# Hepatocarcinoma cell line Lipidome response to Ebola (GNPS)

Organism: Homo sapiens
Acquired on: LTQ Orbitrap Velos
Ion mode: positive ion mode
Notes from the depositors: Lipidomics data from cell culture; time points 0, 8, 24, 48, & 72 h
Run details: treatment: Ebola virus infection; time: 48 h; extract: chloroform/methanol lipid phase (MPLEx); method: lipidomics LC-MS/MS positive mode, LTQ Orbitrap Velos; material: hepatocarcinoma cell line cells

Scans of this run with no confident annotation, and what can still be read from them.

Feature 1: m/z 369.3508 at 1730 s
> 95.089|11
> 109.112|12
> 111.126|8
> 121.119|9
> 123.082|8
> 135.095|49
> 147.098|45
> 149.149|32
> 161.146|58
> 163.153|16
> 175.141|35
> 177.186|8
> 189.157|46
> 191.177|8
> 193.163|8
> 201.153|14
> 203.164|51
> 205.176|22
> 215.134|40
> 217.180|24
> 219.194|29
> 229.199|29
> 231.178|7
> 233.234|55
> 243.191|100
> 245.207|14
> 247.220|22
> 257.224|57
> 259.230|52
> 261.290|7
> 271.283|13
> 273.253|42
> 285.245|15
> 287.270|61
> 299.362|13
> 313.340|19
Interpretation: Ion formula probably C27H45+. A better scan would help confirm this. Much of the strong signal is not assigned to this ion.

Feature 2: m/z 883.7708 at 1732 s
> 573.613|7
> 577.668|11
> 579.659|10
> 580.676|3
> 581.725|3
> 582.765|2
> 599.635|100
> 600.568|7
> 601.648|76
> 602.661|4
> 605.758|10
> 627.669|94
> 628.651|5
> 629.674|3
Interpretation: Ion formula C55H104NaO6+; adduct and structure open. A better scan would help confirm this.

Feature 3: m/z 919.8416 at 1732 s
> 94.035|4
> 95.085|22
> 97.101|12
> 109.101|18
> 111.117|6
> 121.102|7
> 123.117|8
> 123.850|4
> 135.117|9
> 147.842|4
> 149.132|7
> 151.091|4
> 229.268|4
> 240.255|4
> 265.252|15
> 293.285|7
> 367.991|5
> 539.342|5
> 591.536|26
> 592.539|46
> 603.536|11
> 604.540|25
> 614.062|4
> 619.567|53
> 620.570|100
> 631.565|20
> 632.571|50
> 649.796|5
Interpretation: Ion formula probably C57H111N2O6+. This ion alone may not settle the call.

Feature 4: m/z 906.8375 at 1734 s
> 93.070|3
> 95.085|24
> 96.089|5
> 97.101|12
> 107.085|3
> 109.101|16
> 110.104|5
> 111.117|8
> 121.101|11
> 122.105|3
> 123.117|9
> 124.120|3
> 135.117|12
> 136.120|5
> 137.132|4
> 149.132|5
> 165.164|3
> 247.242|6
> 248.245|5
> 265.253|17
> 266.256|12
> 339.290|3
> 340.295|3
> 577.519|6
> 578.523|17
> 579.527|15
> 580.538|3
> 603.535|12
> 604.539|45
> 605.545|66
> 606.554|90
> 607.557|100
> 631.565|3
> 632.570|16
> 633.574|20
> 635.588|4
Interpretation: Ion formula C57H110NO6+; adduct and structure open. What was isolated is the M+2 isotope of that ion.

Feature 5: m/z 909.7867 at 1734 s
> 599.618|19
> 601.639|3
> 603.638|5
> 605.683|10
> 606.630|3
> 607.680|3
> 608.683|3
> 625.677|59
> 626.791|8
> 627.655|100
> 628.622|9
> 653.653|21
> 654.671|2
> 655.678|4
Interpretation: Ion formula C57H106NaO6+; adduct and structure open. A better scan would help confirm this.

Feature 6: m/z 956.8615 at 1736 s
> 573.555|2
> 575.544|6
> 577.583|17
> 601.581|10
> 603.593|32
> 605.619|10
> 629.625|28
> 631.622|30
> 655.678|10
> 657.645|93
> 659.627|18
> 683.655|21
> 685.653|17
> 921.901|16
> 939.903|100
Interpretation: Ion formula probably C61H114NO6+.

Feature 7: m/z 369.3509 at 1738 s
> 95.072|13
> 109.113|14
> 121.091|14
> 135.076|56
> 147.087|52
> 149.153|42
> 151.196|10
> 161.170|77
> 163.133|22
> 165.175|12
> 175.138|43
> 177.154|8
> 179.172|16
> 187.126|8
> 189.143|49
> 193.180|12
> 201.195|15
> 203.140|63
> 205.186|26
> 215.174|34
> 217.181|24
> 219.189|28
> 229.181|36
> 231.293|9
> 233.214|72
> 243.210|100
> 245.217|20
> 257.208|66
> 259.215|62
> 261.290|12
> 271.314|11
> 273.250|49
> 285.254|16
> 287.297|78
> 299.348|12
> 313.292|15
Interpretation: Ion formula probably C27H45+. Much of the strong signal is not assigned to this ion.

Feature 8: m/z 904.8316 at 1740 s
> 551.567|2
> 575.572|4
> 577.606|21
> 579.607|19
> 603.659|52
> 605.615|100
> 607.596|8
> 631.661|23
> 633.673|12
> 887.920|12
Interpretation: Ion formula C57H110NO6+; adduct and structure open. A better scan would help confirm this.

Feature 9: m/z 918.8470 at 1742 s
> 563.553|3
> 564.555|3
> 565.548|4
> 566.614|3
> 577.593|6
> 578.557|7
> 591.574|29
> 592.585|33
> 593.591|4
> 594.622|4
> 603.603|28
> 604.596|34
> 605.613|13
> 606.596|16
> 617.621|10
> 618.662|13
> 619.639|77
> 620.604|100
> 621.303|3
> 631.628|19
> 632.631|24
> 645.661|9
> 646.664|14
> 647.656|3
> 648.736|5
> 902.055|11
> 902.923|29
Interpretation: Ion formula probably C58H112NO6+.

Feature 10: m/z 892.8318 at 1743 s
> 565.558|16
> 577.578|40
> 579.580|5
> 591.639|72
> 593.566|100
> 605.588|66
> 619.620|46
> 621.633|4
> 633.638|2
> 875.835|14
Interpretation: Ion formula probably C56H110NO6+. A better scan would help confirm this.

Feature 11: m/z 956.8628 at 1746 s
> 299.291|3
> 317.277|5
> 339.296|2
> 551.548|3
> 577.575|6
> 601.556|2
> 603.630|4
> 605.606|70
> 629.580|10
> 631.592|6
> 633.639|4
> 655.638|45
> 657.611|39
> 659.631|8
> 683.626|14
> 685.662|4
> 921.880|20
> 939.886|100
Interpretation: Ion formula probably C61H114NO6+.

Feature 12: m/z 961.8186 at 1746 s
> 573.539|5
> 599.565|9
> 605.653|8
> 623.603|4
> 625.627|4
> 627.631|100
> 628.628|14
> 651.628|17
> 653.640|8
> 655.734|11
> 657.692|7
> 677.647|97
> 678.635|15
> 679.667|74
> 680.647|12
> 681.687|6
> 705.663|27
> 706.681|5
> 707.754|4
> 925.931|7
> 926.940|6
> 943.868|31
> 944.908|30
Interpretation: Likely formula C61H110O6 ([M+Na]+, ion C61H110NaO6+). Likely class: Glycerolipids. A better scan would help confirm this.

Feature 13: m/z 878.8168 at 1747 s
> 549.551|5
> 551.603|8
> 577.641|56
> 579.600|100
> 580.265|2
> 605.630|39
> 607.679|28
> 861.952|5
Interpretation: Ion formula C55H108NO6+; adduct and structure open. A better scan would help confirm this.

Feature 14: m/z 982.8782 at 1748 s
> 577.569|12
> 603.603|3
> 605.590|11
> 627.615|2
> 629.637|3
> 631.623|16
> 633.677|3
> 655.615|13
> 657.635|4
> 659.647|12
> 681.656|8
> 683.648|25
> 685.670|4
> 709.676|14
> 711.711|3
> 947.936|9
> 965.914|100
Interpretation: Ion formula probably C63H116NO6+.

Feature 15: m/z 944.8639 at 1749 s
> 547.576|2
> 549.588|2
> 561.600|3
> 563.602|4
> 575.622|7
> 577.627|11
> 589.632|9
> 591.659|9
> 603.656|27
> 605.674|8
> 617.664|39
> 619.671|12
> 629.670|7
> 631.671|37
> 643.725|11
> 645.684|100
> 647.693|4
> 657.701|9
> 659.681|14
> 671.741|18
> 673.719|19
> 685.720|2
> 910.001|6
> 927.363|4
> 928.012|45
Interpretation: Ion formula probably C60H114NO6+.

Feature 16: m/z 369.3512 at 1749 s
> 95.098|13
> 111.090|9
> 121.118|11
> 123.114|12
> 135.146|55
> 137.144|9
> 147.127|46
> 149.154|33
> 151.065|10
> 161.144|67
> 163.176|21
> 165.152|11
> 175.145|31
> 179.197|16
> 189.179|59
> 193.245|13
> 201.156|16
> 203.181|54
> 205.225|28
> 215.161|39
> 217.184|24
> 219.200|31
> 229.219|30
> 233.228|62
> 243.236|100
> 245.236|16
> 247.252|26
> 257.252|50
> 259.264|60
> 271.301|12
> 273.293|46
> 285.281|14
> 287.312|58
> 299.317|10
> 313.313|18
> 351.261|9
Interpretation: Ion formula C27H45+; adduct and structure open. A better scan would help confirm this. Much of the strong signal is not assigned to this ion.
